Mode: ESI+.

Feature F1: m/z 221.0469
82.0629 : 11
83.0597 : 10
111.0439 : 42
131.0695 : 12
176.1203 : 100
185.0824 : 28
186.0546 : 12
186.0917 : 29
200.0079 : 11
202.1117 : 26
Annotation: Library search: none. No formula scored well. Small ions: 83.0597 C4H7N2+. Observed at 37 s.

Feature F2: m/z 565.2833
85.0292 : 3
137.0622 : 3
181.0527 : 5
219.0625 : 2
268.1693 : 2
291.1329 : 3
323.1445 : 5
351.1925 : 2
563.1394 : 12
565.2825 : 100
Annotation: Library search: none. No formula scored well. Small ions: 85.0292 C4H5O2+. Observed at 155 s.

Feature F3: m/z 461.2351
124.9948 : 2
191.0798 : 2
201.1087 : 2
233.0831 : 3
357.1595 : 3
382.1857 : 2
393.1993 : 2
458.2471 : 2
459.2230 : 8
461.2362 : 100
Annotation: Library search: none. No formula scored well. Observed at 199 s.

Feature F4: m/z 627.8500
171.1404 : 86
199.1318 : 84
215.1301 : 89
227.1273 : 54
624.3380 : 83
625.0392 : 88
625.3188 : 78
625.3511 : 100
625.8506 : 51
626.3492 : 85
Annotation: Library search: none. No formula scored well. Observed at 291 s.

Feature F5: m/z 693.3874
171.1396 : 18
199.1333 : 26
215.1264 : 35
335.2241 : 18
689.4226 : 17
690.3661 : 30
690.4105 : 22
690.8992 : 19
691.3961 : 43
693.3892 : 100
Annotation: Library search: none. No formula scored well. Observed at 292 s.

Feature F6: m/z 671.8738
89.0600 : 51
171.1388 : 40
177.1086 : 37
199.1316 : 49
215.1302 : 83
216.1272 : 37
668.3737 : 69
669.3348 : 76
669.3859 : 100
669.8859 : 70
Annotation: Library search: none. No formula scored well. Small ions: 171.1388 C10H19O2+, 89.0600 C4H9O2+. Observed at 292 s.

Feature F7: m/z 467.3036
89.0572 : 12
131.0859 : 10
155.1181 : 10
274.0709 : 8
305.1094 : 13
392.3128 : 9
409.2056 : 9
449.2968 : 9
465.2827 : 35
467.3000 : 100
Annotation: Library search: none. No formula scored well. Small ions: 155.1181 C8H15N2O+, 131.0859 C10H11+. Observed at 314 s.

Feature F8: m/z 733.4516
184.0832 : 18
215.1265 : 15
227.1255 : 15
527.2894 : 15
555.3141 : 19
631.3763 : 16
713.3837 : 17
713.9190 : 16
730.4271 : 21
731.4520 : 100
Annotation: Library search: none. No formula scored well. Observed at 317 s.

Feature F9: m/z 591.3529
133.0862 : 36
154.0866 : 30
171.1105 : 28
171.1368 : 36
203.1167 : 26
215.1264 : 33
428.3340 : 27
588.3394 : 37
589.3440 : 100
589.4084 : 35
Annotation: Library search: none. No formula scored well. Small ions: 154.0866 C8H12NO2+, 133.0862 C6H13O3+. Observed at 329 s.

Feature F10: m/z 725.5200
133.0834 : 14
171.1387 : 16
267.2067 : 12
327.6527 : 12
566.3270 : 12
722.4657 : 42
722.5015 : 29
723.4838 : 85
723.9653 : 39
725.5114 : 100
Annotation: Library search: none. No formula scored well. Small ions: 171.1387 C10H19O2+. Observed at 520 s.

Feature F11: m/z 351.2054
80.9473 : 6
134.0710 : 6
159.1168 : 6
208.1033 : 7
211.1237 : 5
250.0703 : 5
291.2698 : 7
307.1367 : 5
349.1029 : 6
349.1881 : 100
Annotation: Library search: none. No formula scored well. Small ions: 159.1168 C12H15+, 134.0710 C7H8N3+. Observed at 575 s.

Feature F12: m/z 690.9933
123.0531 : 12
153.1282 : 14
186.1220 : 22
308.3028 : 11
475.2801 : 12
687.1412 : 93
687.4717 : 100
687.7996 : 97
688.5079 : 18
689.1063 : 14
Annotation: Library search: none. No formula scored well. Small ions: 153.1282 C10H17O+. Observed at 593 s.
